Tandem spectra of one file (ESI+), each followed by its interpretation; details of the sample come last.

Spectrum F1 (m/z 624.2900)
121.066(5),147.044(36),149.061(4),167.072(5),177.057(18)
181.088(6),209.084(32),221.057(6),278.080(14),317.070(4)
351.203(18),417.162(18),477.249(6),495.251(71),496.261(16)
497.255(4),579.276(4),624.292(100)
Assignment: Ion formula probably C28H47N3NaO9S+. A better scan would help confirm this. It comes off at 247 s.
Peak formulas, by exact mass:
- 624.292 C28H47N3NaO9S+ precursor
- 495.251 C23H40N2NaO6S+
- 351.203 C16H31O8+
- 167.072 C9H11O3+
- 147.044 C9H7O2+
- 121.066 C8H9O+

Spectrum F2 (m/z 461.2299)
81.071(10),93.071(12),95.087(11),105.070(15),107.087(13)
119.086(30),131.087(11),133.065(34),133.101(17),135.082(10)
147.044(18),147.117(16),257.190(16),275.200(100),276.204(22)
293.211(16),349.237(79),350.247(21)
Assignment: Ion formula probably C24H33N2O7+. The call may need more than this one scan. It comes off at 247 s.
Peak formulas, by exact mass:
- 349.237 C21H33O4+
- 293.211 C18H29O3+
- 275.200 C18H27O2+
- 257.190 C18H25O+
- 147.117 C11H15+
- 147.044 C9H7O2+
- 133.101 C10H13+
- 133.065 C9H9O+
- 119.086 C9H11+
- 105.070 C8H9+

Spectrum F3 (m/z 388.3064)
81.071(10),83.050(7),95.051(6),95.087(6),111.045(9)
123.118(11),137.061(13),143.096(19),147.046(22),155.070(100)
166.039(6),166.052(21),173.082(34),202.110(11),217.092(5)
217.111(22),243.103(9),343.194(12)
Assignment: Ion formula probably C21H42NO5+. A better scan would help confirm this. It comes off at 247 s.
Peak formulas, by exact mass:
- 173.082 C8H13O4+
- 155.070 C8H11O3+
- 137.061 C8H9O2+
- 111.045 C6H7O2+
- 83.050 C5H7O+

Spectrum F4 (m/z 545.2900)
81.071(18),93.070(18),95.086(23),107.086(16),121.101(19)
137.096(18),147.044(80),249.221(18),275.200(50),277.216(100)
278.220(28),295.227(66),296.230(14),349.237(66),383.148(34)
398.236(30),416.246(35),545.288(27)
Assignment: By mass alone: 137.096 C9H13O+, 121.101 C9H13+, 107.086 C8H11+, 95.086 C7H11+, 93.070 C7H9+. No formula scored well. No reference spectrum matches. It comes off at 250 s.

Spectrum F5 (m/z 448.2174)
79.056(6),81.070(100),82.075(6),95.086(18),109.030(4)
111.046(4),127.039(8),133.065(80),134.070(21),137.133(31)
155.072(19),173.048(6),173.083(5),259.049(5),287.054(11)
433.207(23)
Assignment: C20H34NO10+; most likely C20H30O10 as [M+NH4]+. No structure assigned. It comes off at 251 s.
Peak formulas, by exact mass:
- 137.133 C10H17+
- 133.065 C9H9O+
- 127.039 C6H7O3+
- 95.086 C7H11+
- 81.070 C6H9+

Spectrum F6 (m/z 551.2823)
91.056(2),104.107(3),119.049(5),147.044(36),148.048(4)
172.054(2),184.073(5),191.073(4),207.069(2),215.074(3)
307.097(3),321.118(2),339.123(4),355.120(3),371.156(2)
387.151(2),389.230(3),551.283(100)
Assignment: C27H44NaO10+; most likely C27H44O10 as [M+Na]+. No structure assigned. A better scan would help confirm this. It comes off at 252 s.
Ranked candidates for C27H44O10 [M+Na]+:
- CCC=CCC1C(=O)C=CC1CCCCCCCC(=O)OCC(O)COC1OC(CO)C(O)C(O)C1O 11%
- not listed 89%
Peak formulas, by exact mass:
- 551.283 C27H44NaO10+ precursor
- 389.230 C21H34NaO5+
- 184.073 C9H12O4+•
- 147.044 C9H7O2+
- 119.049 C8H7O+

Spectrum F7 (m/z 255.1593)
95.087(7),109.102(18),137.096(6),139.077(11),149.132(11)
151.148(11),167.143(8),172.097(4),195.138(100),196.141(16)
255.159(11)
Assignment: C14H23O4+; most likely C14H22O4 as [M+H]+. No structure assigned. It comes off at 252 s.
Peak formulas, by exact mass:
- 255.159 C14H23O4+ precursor
- 195.138 C12H19O2+ (C2H4O2 lost)
- 167.143 C11H19O+ (C3H4O3 lost)
- 151.148 C11H19+
- 149.132 C11H17+
- 137.096 C9H13O+
- 109.102 C8H13+

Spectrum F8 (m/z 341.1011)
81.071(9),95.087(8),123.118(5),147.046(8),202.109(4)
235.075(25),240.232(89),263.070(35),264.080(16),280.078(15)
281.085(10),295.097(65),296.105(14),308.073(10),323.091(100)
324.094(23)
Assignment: C19H17O6+; most likely C19H16O6 as [M+H]+. No structure assigned. It comes off at 254 s.
Ranked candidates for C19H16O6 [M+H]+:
- COc1cc(-c2c(O)c(C=O)cc3ccc(O)c(OC)c23)ccc1O 7%
- COc1cc(-c2cc3cc(C=CC(=O)O)cc(OC)c3o2)ccc1O 5%
- COc1ccc(-c2cc3cc(C=CC(=O)O)cc(OC)c3o2)cc1O 3%
- not listed 85%
Peak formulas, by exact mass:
- 323.091 C19H15O5+ (H2O lost)
- 296.105 C18H16O4+•
- 295.097 C18H15O4+ (CH2O2 lost)
- 263.070 C17H11O3+ (C2H6O3 lost)
- 235.075 C16H11O2+
- 95.087 C7H11+

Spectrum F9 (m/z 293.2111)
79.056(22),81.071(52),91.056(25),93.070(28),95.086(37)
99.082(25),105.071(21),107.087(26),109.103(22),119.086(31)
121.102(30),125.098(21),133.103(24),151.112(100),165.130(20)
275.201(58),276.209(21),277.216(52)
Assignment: Neutral losses: H2O to 275.201. By mass alone: 151.112 C10H15O+, 121.102 C9H13+, 119.086 C9H11+, 95.086 C7H11+, 93.070 C7H9+. No formula scored well. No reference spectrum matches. It comes off at 255 s.

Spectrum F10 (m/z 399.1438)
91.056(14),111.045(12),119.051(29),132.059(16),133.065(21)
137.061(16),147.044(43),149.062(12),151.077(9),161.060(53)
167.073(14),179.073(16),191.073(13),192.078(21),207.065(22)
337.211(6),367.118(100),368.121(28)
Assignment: C22H23O7+; most likely C22H22O7 as [M+H]+. No structure assigned. It comes off at 256 s.
Peak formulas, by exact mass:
- 367.118 C21H19O6+ (CH4O lost)
- 207.065 C11H11O4+
- 192.078 C11H12O3+•
- 161.060 C10H9O2+
- 151.077 C9H11O2+
- 147.044 C9H7O2+
- 133.065 C9H9O+

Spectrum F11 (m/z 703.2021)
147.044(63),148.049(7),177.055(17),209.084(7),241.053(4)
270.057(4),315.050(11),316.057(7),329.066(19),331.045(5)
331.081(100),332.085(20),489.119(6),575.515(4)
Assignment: Ion formula probably C37H35O14+. It comes off at 258 s.
Peak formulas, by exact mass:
- 489.119 C27H21O9+
- 331.081 C17H15O7+
- 331.045 C16H11O8+
- 329.066 C17H13O7+
- 315.050 C16H11O7+
- 177.055 C10H9O3+
- 147.044 C9H7O2+

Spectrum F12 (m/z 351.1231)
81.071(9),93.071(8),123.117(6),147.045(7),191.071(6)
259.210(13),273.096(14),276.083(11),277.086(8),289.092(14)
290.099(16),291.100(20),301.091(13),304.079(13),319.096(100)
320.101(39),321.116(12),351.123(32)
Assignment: The ion is C21H19O5+. This ion alone may not settle the call. It comes off at 258 s.

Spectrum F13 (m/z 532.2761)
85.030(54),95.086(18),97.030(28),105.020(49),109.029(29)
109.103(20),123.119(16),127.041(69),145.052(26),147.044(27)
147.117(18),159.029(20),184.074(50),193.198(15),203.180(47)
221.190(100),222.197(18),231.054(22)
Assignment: By mass alone: 147.117 C11H15+, 145.052 C7H5N4+, 109.029 C6H5O2+, 95.086 C7H11+. No formula scored well. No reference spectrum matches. It comes off at 259 s.

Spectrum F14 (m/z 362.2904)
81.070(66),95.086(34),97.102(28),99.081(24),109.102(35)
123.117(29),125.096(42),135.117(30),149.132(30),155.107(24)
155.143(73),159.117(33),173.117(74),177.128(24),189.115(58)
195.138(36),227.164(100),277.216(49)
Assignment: The ion is C19H40NO5+. Likely class: Fatty Acyls. It comes off at 260 s.
Peak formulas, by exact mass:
- 277.216 C18H29O2+ (CH11NO3 lost)
- 195.138 C12H19O2+
- 177.128 C12H17O+
- 173.117 C9H17O3+
- 159.117 C12H15+
- 155.143 C10H19O+
- 155.107 C9H15O2+
- 149.132 C11H17+
- 135.117 C10H15+
- 125.096 C8H13O+
- 123.117 C9H15+
- 109.102 C8H13+
- 99.081 C6H11O+
- 97.102 C7H13+
- 95.086 C7H11+
- 81.070 C6H9+

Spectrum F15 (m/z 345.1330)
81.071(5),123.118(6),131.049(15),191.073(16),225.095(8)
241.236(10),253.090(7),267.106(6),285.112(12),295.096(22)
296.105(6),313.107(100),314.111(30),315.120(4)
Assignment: Neutral losses: CH4O to 313.107, C2H4O2 to 285.112. No formula scored well. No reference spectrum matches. It comes off at 262 s.

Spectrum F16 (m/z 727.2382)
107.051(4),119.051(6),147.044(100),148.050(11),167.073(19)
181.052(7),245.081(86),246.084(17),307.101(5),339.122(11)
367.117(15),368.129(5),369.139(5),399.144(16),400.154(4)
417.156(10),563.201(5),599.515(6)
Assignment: C40H39O13+; most likely C40H38O13 as [M+H]+. No structure assigned. It comes off at 263 s.
Ranked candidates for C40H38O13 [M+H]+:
- COc1cc(C2OC(c3cc(OC)c(O)c(OC)c3)C(COC(=O)C=Cc3ccc(O)cc3)C2COC(=O)C=Cc2ccc(O)cc2)cc(C=O)c1O 10%
- not listed 90%
Peak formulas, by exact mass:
- 417.156 C22H25O8+
- 399.144 C22H23O7+
- 339.122 C20H19O5+
- 245.081 C14H13O4+
- 147.044 C9H7O2+

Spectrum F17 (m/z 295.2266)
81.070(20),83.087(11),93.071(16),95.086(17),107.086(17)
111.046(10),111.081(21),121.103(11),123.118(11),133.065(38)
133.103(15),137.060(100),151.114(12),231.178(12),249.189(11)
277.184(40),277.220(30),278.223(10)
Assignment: The ion is C18H31O3+. A better scan would help confirm this. It comes off at 264 s.
Peak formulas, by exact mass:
- 137.060 C8H9O2+
- 133.065 C9H9O+
- 111.081 C7H11O+
- 107.086 C8H11+
- 95.086 C7H11+
- 93.071 C7H9+
- 81.070 C6H9+

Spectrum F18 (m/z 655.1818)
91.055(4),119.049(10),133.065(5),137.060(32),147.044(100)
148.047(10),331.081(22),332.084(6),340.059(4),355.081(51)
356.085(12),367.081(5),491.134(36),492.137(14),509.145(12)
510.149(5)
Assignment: C36H31O12+; most likely C36H30O12 as [M+H]+. No structure assigned. It comes off at 265 s.
Peak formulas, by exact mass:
- 509.145 C27H25O10+
- 491.134 C27H23O9+
- 355.081 C19H15O7+
- 331.081 C17H15O7+
- 147.044 C9H7O2+
- 137.060 C8H9O2+
- 133.065 C9H9O+
- 119.049 C8H7O+
- 91.055 C7H7+

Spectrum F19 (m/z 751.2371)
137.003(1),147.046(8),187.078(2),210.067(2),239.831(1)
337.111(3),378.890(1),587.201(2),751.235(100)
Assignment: The ion is C40H40NaO13+. This ion alone may not settle the call. It comes off at 266 s.

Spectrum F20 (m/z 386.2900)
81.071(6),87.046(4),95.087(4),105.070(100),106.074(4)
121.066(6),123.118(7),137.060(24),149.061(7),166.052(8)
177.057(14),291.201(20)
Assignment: Tentatively Carboprost, CCCCCC(C)(O)C=CC1C(O)CC(O)C1CC=CCCCC(=O)O or a related isomer (C21H36O5, [M+NH4]+). It comes off at 269 s.
Ranked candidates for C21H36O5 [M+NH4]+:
- Carboprost, CCCCCC(C)(O)C=CC1C(O)CC(O)C1CC=CCCCC(=O)O 39%
- not listed 61%
Peak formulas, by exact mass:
- 137.060 C8H9O2+
- 121.066 C8H9O+
- 105.070 C8H9+
- 95.087 C7H11+

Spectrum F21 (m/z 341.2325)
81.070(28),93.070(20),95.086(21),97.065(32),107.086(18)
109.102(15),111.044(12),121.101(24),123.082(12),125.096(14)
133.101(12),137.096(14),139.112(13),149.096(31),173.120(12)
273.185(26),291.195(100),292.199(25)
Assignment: C19H33O5+; most likely C19H32O5 as [M+H]+. No structure assigned. A better scan would help confirm this. It comes off at 269 s.
Peak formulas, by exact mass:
- 291.195 C18H27O3+ (CH6O2 lost)
- 273.185 C18H25O2+ (CH8O3 lost)
- 149.096 C10H13O+
- 139.112 C9H15O+
- 137.096 C9H13O+
- 133.101 C10H13+
- 125.096 C8H13O+
- 121.101 C9H13+
- 111.044 C6H7O2+
- 109.102 C8H13+
- 107.086 C8H11+
- 97.065 C6H9O+
- 95.086 C7H11+
- 93.070 C7H9+
- 81.070 C6H9+

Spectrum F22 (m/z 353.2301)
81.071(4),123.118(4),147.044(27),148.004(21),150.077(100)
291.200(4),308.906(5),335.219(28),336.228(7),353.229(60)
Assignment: Ion formula probably C18H34NaO5+. This ion alone may not settle the call. Much of the strong signal is not assigned to this ion. It comes off at 270 s.

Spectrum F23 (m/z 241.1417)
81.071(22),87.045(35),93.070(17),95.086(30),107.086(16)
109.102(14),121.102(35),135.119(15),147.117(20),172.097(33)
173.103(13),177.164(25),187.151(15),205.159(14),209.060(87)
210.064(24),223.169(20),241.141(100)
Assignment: By mass alone: 87.045 C4H7O2+. No formula scored well. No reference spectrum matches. It comes off at 275 s.

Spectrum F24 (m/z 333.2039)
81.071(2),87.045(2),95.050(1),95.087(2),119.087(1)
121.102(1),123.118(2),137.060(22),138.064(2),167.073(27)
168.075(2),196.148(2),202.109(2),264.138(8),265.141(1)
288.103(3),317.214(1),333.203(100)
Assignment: Ion formula probably C18H30NaO4+. A better scan would help confirm this. It comes off at 276 s.

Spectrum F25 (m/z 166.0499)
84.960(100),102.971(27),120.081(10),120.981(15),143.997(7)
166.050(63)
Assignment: Reads as calcium adduct ion (CaC2H12N3O3+). It comes off at 278 s.

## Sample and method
Organism: Zea mays
Mass spectrometer: Q-Exactive
Study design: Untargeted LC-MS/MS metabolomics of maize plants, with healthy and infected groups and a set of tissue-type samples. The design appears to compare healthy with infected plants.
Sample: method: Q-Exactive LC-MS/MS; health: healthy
Dataset: 3D-Maize I
Repository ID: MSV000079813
